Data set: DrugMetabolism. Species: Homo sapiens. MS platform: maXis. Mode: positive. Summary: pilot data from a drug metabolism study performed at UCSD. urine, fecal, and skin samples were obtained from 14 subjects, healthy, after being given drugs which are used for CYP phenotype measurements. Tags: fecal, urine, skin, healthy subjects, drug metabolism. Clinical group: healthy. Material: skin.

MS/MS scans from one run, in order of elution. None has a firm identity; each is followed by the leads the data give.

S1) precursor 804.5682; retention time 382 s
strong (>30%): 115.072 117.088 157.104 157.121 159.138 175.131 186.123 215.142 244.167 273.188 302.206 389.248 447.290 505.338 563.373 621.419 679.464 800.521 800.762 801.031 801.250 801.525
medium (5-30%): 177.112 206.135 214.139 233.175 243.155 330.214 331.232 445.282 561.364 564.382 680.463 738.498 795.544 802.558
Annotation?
Ion formula probably C45H79N3O7P+. Another ion of the same compound would help confirm this.
Assigned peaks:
- 738.498 C43H69N3O5P+
- 680.463 C38H67NO7P+
- 679.464 C39H68O7P+
- 621.419 C36H62O6P+
- 302.206 C14H28N3O4+
- 215.142 C15H19O+
- 186.123 C8H16N3O2+
- 175.131 C9H19O3+
- 159.138 C9H19O2+
- 157.121 C9H17O2+

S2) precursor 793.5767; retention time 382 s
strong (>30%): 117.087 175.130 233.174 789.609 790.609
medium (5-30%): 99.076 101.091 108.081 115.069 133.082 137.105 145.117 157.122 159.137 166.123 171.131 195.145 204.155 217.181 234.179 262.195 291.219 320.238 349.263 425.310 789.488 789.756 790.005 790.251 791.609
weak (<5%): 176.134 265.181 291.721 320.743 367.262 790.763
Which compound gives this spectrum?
Ion formula probably C44H83NaO8P+. Another ion of the same compound would help confirm this. Some main peaks are unassigned, so the spectrum may be mixed.

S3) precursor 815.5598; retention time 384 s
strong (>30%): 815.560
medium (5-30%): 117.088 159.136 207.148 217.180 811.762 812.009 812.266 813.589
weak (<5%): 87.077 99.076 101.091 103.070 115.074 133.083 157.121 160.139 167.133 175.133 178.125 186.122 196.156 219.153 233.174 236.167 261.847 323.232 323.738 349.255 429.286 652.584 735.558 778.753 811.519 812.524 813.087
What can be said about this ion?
Ion formula probably C46H81NaO8P+. Another ion of the same compound would help confirm this.

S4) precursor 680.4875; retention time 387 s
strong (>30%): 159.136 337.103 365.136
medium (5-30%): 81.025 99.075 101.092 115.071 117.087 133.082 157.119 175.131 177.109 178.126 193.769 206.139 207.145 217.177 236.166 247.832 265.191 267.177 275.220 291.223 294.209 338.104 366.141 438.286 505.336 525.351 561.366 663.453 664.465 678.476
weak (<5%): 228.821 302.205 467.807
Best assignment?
Ion formula probably C42H67NO4P+. This scan alone may not settle the call.

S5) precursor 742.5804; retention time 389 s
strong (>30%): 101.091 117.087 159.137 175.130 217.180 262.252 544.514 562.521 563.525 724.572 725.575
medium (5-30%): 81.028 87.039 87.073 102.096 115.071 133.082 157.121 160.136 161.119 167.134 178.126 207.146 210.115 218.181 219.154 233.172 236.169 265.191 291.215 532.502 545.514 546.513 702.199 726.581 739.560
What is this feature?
Likely formula C42H79NO9 ([M+H]+, ion C42H80NO9+). Likely class: Sphingolipids.
Assigned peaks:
- 724.572 C42H78NO8+
- 562.521 C36H68NO3+
- 545.514 C33H69O5+
- 532.502 C35H66NO2+
- 291.215 C15H31O5+
- 265.191 C20H25+
- 262.252 C18H32N+
- 233.172 C12H25O4+
- 217.180 C12H25O3+
- 159.137 C9H19O2+
- 157.121 C9H17O2+

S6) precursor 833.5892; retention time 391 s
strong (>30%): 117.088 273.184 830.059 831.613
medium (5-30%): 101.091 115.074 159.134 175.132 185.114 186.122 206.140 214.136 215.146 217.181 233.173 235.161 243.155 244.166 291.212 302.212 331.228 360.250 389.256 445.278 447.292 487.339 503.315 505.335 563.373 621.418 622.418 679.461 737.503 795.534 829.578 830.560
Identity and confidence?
Ion formula probably C48H83NO8P+. What was isolated is the M+1 isotope of that ion.

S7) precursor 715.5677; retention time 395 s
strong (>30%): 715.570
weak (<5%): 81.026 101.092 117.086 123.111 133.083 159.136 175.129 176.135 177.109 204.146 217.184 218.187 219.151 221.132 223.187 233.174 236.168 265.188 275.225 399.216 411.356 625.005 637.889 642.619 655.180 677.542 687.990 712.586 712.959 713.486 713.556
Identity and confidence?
Ion formula probably C44H76NO6+. What was isolated is the M+1 isotope of that ion.

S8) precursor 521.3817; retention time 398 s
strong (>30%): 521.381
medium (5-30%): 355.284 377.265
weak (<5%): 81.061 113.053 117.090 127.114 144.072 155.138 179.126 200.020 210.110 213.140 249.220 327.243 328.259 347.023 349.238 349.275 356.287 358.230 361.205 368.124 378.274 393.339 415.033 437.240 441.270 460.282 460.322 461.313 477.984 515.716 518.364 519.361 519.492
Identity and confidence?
Ion formula probably C29H54NaO6+.
Assigned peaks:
- 521.381 precursor
- 393.339 C25H45O3+
- 377.265 C21H38NaO4+
- 349.275 C22H37O3+
- 179.126 C8H19O4+
- 117.090 C6H13O2+

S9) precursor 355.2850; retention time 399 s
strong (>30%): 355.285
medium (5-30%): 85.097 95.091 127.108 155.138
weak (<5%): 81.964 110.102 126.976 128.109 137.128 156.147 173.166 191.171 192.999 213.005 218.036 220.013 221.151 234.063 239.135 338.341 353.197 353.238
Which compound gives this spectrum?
Ion formula probably C21H39O4+. This scan alone may not settle the call.

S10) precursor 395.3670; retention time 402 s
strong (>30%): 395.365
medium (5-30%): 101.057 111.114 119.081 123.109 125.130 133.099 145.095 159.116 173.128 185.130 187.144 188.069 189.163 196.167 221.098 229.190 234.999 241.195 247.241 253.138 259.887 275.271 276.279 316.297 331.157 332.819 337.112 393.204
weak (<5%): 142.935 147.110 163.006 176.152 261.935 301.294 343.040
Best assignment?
Ion formula probably C29H47+. This scan alone may not settle the call.

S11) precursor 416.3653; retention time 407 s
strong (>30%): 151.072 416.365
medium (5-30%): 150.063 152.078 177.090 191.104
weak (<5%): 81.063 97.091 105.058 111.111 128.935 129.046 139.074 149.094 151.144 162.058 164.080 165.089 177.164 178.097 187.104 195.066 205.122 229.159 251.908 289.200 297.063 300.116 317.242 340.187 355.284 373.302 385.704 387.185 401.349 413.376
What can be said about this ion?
Candidate ion formulas, none certain: C26H46N3O+ (score 0.10, explains 63%). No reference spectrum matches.

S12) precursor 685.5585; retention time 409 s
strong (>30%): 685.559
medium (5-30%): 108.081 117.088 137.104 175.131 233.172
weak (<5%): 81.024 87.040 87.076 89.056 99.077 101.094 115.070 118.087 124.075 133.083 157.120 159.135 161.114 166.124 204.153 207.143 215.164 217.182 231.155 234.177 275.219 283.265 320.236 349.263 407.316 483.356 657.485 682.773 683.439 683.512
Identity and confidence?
By mass alone: 118.087 C5H12NO2+, 108.081 C7H10N+. No formula scored well. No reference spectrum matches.

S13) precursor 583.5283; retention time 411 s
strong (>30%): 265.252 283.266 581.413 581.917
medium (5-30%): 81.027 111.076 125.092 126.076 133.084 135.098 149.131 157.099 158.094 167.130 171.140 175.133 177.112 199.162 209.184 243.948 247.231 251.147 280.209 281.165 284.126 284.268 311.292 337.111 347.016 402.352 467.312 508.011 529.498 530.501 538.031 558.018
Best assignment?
Ion formula probably C36H71O5+. Some main peaks are unassigned, so the spectrum may be mixed.

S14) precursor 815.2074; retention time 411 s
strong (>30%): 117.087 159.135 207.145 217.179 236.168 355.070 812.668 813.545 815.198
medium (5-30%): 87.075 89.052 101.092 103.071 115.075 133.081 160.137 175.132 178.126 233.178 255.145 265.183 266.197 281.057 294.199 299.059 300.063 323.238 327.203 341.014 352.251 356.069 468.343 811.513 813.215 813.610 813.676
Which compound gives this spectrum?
Reads as siloxane background ion. This scan alone may not settle the call.

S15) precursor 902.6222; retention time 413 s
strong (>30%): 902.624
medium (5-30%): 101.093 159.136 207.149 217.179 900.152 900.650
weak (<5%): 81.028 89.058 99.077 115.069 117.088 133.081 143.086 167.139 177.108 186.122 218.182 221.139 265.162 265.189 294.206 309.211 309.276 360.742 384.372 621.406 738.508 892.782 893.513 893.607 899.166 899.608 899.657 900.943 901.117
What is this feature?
By mass alone: 143.086 C11H11+, 89.058 C4H9O2+. No formula scored well. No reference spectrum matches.

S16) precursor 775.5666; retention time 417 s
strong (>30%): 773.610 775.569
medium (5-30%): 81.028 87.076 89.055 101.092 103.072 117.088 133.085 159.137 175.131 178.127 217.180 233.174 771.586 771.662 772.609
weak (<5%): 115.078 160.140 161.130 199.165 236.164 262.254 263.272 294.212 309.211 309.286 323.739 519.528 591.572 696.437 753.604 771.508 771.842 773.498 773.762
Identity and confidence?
Ion formula probably C44H80NaO9+. Another ion of the same compound would help confirm this.
